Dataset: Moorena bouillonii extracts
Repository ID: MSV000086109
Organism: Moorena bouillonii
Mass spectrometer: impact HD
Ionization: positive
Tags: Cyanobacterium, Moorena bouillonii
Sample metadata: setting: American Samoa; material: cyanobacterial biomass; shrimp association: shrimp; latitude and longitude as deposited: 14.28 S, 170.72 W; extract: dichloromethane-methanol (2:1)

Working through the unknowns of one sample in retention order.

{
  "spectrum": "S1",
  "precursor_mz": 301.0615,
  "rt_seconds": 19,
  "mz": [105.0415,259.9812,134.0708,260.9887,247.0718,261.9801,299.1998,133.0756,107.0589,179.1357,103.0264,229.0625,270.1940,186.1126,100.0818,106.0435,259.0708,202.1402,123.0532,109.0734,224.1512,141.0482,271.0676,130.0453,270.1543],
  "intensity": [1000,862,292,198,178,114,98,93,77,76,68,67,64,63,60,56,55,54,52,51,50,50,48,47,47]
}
Small ions: 134.0708 C7H8N3+, 133.0756 C8H9N2+.

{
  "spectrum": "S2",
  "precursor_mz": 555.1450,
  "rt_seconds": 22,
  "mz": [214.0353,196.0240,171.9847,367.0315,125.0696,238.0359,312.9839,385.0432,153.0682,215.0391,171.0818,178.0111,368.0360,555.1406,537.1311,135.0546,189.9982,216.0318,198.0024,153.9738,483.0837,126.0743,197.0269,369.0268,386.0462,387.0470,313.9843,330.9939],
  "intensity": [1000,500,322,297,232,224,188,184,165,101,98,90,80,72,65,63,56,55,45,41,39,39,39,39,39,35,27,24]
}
Unassigned.

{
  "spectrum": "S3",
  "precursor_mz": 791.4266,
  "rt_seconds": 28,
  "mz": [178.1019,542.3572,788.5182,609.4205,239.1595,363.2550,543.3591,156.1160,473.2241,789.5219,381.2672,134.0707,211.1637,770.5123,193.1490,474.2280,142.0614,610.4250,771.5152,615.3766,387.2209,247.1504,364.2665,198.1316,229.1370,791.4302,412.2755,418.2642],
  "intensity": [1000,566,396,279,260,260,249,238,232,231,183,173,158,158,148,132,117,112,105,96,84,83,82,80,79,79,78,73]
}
Small ions: 142.0614 C5H8N3O2+, 134.0707 C7H8N3+.

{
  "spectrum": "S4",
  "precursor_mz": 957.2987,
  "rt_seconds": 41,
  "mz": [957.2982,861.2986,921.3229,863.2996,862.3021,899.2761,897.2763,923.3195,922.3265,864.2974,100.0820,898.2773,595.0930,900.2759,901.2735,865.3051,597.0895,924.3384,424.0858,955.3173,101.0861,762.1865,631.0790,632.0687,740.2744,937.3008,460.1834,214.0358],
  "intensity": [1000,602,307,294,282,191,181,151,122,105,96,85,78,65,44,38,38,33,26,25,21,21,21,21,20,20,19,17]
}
Losses from the precursor: HCl to 921.3229, C2H4O2 to 897.2763.

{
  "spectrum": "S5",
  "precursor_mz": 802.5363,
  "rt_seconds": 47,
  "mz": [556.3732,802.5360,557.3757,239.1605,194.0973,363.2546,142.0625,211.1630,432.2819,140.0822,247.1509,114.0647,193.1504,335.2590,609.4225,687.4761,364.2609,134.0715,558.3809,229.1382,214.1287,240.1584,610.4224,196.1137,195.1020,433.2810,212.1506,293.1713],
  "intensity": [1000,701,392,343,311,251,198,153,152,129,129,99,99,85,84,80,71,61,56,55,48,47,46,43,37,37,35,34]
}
Small ions: 140.0822 C6H10N3O+, 134.0715 C7H8N3+.

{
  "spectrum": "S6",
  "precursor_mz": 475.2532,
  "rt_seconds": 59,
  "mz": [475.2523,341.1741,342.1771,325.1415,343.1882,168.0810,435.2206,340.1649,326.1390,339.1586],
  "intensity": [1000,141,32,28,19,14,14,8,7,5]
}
Ranked ion formulas (unconfirmed): C22H36N4NaO6+ 0.16.

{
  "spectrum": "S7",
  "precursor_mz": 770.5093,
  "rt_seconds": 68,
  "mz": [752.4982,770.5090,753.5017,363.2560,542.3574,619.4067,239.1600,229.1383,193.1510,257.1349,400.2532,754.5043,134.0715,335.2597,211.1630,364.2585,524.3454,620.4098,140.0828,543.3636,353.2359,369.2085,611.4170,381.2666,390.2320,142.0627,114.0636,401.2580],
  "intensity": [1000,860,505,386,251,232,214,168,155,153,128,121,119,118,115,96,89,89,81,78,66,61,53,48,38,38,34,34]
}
Losses from the precursor: H2O to 752.4982. Small ions: 134.0715 C7H8N3+.

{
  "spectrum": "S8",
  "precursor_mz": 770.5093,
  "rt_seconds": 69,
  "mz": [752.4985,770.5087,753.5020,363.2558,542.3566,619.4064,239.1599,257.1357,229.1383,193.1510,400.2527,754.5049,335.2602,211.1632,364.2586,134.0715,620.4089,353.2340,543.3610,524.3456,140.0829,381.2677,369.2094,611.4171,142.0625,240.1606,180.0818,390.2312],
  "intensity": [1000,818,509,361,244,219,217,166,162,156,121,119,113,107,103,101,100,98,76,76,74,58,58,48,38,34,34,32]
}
Losses from the precursor: H2O to 752.4985. Small ions: 134.0715 C7H8N3+.

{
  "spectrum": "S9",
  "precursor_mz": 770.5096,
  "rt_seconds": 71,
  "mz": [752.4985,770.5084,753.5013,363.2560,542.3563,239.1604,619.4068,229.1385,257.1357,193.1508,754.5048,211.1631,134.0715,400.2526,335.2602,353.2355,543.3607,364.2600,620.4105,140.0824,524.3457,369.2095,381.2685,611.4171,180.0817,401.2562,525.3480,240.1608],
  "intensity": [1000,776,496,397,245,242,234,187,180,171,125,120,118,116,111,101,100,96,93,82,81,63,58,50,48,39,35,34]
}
Losses from the precursor: H2O to 752.4985. Small ions: 134.0715 C7H8N3+.

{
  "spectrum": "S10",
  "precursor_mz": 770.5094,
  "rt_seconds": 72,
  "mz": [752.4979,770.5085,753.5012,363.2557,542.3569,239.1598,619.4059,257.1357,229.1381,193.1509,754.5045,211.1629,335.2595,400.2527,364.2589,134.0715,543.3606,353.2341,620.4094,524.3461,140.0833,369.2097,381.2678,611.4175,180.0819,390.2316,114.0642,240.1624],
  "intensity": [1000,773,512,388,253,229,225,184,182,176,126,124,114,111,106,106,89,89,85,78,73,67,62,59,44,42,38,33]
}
Losses from the precursor: H2O to 752.4979. Small ions: 134.0715 C7H8N3+.

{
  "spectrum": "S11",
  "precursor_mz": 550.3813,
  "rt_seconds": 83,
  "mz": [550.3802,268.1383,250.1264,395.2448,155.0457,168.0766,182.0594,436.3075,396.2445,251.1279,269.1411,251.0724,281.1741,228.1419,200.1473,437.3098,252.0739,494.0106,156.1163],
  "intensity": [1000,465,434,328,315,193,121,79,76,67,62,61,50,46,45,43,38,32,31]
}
Small ions: 168.0766 C7H10N3O2+, 155.0457 C6H7N2O3+.

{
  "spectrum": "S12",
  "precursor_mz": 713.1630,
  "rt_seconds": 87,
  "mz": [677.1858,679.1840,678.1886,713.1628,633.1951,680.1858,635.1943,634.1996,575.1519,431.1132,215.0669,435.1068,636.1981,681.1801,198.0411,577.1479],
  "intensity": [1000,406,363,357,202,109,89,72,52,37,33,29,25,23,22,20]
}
Losses from the precursor: HCl to 677.1858, HPO3 to 633.1951.

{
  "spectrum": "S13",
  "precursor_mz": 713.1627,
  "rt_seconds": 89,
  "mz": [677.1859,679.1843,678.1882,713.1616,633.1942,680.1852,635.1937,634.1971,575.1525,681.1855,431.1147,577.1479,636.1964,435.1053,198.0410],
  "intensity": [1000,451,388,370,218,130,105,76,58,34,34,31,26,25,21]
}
Losses from the precursor: HCl to 677.1859, HPO3 to 633.1942.

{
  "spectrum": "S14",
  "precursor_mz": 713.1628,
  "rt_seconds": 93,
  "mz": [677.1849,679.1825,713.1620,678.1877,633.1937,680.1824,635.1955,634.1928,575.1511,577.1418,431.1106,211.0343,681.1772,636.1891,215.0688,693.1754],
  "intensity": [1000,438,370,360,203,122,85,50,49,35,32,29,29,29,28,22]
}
Losses from the precursor: HCl to 677.1849, HPO3 to 633.1937.

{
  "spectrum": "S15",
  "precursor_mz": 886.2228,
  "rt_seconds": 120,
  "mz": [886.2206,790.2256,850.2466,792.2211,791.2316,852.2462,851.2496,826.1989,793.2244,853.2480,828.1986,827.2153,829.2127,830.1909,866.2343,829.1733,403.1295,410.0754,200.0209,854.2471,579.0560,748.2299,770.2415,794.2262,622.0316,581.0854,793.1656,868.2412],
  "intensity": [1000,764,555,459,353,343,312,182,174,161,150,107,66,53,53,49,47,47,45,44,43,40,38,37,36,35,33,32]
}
Losses from the precursor: HCl to 850.2466, C2H4O2 to 826.1989.
